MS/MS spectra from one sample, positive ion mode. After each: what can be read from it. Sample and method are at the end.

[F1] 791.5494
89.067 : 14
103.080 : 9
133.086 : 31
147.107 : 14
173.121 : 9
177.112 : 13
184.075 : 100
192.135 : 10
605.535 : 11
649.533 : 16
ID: Tentatively the lipid PS 35:2 (C41H76NO10P, [M+NH4]+). It comes off at 548 s.

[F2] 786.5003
120.969 : 20 "C2H2O4P+"
164.010 : 100
184.075 : 23
645.485 : 20 "C41H66NaO4+ loss of C2H8NO4P"
647.501 : 55
648.500 : 31
649.517 : 58 "C41H70NaO4+ loss of C2H4NO4P"
745.470 : 24
784.490 : 36
786.500 : 23 "C43H74NNaO8P+ precursor"
ID: Tentative composition C43H74NNaO8P+. It comes off at 792 s.

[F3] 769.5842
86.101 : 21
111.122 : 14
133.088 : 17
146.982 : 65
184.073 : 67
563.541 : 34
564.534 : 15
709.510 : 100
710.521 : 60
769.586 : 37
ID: Mass differences fit C3H9N to 710.521. It comes off at 525 s.

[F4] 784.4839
120.968 : 20 "C2H2O4P+"
164.010 : 100
184.074 : 39
623.503 : 23
625.509 : 17
645.485 : 37
647.500 : 42 "C41H68NaO4+ loss of C2H4NO4P"
743.460 : 20
745.481 : 20
784.484 : 84 "C43H72NNaO8P+ precursor"
ID: Tentative composition C43H72NNaO8P+. It comes off at 791 s.

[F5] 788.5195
135.001 : 7
149.137 : 9
184.075 : 100 "C12H10NO+"
216.928 : 6
271.024 : 7
306.269 : 7
486.265 : 6 "C24H41NO7P+"
603.530 : 9
647.506 : 16 "C43H67O4+ loss of C2H8NO4P"
648.513 : 15 "C39H71NO4P+ loss of C6H4O4"
ID: Tentative composition C45H75NO8P+. Likely class: Glycerophospholipids. It comes off at 447 s.

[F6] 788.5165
89.068 : 7
133.104 : 9
184.075 : 100
185.078 : 15
189.122 : 10
270.975 : 12
361.268 : 11
605.541 : 16
647.508 : 30 "C43H67O4+ loss of C2H8NO4P"
648.502 : 26
ID: Tentative composition C45H75NO8P+. It comes off at 479 s.

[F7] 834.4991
162.969 : 7
184.077 : 48 "C12H10NO+"
295.146 : 8
373.214 : 9
474.319 : 8
487.214 : 8
651.522 : 10
697.516 : 8 "C45H70NaO4+ loss of C2H4NO4P"
768.497 : 7
834.506 : 100 "C47H74NNaO8P+ precursor"
ID: Tentative composition C47H74NNaO8P+. This scan alone may not settle the call. It comes off at 791 s.

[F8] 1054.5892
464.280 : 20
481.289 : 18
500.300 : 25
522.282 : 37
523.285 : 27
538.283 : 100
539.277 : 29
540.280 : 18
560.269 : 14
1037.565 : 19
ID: Mass differences fit NH3 to 1037.565. It comes off at 317 s.

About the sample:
Sample origin: Mus musculus
Instrument: maXis 4G
Treatment: taurocholic acid gavage
Material: gallbladder
Extract: methanol-water (7:3)
Project: Bile acids gavage experiment
